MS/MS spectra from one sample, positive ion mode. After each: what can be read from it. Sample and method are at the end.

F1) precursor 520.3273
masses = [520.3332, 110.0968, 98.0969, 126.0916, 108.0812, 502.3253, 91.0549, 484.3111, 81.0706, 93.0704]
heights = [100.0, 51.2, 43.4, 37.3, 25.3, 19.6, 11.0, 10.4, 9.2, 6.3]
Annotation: Tentative formulas, best first: C29H46NO7+ (87% of fragment height). If C29H46NO7+: main product ions: 126.0916 C7H12NO+, 110.0968 C7H12N+, 108.0812 C7H10N+, 98.0969 C6H12N+, 93.0704 C7H9+, 91.0549 C7H7+, 81.0706 C6H9+. Observed at 6.4 min.

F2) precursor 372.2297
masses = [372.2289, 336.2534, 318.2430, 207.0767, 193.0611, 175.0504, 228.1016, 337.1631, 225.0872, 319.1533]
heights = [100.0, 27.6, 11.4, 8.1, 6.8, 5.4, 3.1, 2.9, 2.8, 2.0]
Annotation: Neutral losses: HCl to 336.2534. Observed at 6.4 min.

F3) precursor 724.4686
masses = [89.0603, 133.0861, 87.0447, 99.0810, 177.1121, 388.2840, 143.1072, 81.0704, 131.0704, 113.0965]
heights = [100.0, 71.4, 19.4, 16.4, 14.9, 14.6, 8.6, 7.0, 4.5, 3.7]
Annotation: Best ion formula, uncertain: C32H70NO16+. Observed at 5.8 min.
Ranked candidates for C32H66O16 [M+NH4]+: OCCOCCOCCOCCOCCOCCOCCOCCCCOCCOCCOCCOCCOCCOCCOCCO (in silico): 0.11; CCOCCOCCOCCOCCOCCOCCOCCOCCOCCOCCOCCOCCOCCOCCOCCO: 0.04; something else: 0.85
Fragment ions: 81.0704 = C6H9+; 87.0447 = C4H7O2+; 89.0603 = C4H9O2+; 99.0810 = C6H11O+; 131.0704 = C6H11O3+; 133.0861 = C6H13O3+; 143.1072 = C8H15O2+; 177.1121 = C8H17O4+

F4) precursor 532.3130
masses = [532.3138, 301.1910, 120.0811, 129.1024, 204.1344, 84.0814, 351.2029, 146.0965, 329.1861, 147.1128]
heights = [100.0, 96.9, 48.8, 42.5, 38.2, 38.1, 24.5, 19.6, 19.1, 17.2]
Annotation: Ion C27H42N5O6+, likely [M+H]+ of C27H41N5O6; structure open. Observed at 6.2 min.
Fragment ions: 84.0814 = C5H10N+; 120.0811 = C8H10N+; 129.1024 = C6H13N2O+; 146.0965 = C10H12N+; 147.1128 = C6H15N2O2+; 204.1344 = C8H18N3O3+; 301.1910 = C18H25N2O2+; 329.1861 = C19H25N2O3+; 351.2029 = C17H27N4O4+; 532.3138 = precursor

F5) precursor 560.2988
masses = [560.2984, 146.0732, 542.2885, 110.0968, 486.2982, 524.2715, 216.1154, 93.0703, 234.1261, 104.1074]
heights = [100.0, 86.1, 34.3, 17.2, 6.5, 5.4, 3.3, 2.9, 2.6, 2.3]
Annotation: Neutral losses: H2O to 542.2885. Tentative formulas, best first: C27H47NO9P+ (91% of fragment height); C29H47KNO7+ (95% of fragment height); C32H43NNaO6+ (91% of fragment height). The first would be C27H46NO9P as [M+H]+. If C27H47NO9P+: peaks explained: 542.2885 C27H45NO8P+, 486.2982 C25H45NO6P+, 110.0968 C7H12N+. Observed at 5.7 min.

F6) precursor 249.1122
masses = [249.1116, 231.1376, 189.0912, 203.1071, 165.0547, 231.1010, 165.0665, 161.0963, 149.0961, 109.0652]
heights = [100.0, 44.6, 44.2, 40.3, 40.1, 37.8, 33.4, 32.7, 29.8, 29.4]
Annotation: The ion is C14H17O4+. Observed at 5.9 min.
Fragment ions: 109.0652 = C7H9O+; 149.0961 = C10H13O+; 161.0963 = C11H13O+; 165.0547 = C9H9O3+; 189.0912 = C12H13O2+; 203.1071 = C13H15O2+; 249.1116 = precursor

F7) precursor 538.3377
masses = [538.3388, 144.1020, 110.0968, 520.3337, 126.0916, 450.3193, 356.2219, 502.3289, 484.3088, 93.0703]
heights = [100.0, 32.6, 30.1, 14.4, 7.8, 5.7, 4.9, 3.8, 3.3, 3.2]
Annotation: Ion C29H48NO8+, likely [M+H]+ of C29H47NO8; structure open. Observed at 6.3 min.
Fragment ions: 93.0703 = C7H9+; 110.0968 = C7H12N+; 126.0916 = C7H12NO+; 144.1020 = C7H14NO2+; 538.3388 = precursor

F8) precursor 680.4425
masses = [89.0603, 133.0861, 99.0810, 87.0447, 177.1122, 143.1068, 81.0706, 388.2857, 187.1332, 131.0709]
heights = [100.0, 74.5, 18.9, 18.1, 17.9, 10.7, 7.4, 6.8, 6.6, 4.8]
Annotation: [M+NH4]+ of C30H62O15; a weak lead is OCCOCCOCCOCCOCCOCCOCCCCOCCOCCOCCOCCOCCOCCOCCO or something close to it. Likely class: Organooxygen compounds. Observed at 5.7 min.
Ranked candidates for C30H62O15 [M+NH4]+: CCOCCOCCOCCOCCOCCOCCOCCOCCOCCOCCOCCOCCOCCOCCO: 0.30; OCCOCCOCCOCCOCCOCCOCCCCOCCOCCOCCOCCOCCOCCOCCO: 0.17; something else: 0.53
Fragment ions: 81.0706 = C6H9+; 87.0447 = C4H7O2+; 89.0603 = C4H9O2+; 99.0810 = C6H11O+; 131.0709 = C6H11O3+; 133.0861 = C6H13O3+; 143.1068 = C8H15O2+; 177.1122 = C8H17O4+; 187.1332 = C10H19O3+

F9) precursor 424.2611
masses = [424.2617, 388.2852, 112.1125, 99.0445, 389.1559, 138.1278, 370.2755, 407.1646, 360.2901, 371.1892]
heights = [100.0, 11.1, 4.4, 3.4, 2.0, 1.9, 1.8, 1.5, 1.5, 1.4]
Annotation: Neutral losses: HCl to 388.2852. Low-mass fragments fit 138.1278 C9H16N+, 112.1125 C7H14N+, 99.0445 C5H7O2+. Observed at 6.4 min.

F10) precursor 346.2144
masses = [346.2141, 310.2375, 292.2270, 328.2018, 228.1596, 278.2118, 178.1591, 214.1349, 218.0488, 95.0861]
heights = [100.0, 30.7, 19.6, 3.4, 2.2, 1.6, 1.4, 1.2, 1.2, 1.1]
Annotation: Neutral losses: HCl to 310.2375. Tentative formulas, best first: C18H33ClNO3+ (77% of fragment height). Observed at 6.0 min.

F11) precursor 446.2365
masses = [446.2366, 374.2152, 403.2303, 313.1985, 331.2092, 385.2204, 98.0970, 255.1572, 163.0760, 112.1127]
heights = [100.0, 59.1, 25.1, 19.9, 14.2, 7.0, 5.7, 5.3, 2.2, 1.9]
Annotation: Neutral losses: HNCO to 403.2303. Low-mass fragments fit 98.0970 C6H12N+. Tentative formulas, best first: C25H36NO4S+ (90% of fragment height). Observed at 6.5 min.

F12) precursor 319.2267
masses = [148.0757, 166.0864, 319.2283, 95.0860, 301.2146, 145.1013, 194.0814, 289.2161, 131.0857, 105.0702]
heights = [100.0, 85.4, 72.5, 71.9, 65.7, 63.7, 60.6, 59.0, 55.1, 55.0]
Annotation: The ion is C20H31O3+. Observed at 5.9 min.
Ranked candidates for C20H30O3 [M+H]+: C=C1CC23CC(=O)C4C(CO)(CO)CCCC4(C)C2CCC1C3: 0.27; something else: 0.73
Fragment ions: 95.0860 = C7H11+; 105.0702 = C8H9+; 131.0857 = C10H11+; 145.1013 = C11H13+; 289.2161 = C19H29O2+; 319.2283 = precursor

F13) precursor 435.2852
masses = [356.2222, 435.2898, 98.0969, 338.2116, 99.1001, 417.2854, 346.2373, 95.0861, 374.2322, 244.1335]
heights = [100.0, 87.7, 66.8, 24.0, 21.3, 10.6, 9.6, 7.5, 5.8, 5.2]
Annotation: Tentative formulas, best first: C24H39N2O5+ (84% of fragment height). If C24H39N2O5+: peaks explained: 374.2322 C22H32NO4+, 356.2222 C22H30NO3+, 346.2373 C21H32NO3+, 338.2116 C22H28NO2+, 244.1335 C15H18NO2+, 98.0969 C6H12N+, 95.0861 C7H11+. Observed at 5.7 min.

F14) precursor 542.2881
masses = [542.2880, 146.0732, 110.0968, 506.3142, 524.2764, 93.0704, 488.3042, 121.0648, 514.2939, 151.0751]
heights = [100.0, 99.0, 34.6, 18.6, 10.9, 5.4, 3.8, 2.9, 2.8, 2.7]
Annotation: Low-mass fragments fit 110.0968 C7H12N+, 93.0704 C7H9+. Observed at 6.1 min.

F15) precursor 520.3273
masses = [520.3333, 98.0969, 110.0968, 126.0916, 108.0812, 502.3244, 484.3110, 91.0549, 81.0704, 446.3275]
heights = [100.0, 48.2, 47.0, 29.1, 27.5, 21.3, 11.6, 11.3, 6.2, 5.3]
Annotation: Neutral losses: C2H2O3 to 446.3275. Tentative formulas, best first: C29H46NO7+ (84% of fragment height). If C29H46NO7+: assigned ions: 446.3275 C27H44NO4+, 126.0916 C7H12NO+, 110.0968 C7H12N+, 108.0812 C7H10N+, 98.0969 C6H12N+, 91.0549 C7H7+, 81.0704 C6H9+. Observed at 6.5 min.

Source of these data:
Source given for the study: environmental samples
Acquired on: Q Exactive
Preparation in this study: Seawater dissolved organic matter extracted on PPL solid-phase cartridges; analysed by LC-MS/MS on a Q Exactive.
Setting: coastal survey (SMART)
Extract: PPL solid phase extraction
Material: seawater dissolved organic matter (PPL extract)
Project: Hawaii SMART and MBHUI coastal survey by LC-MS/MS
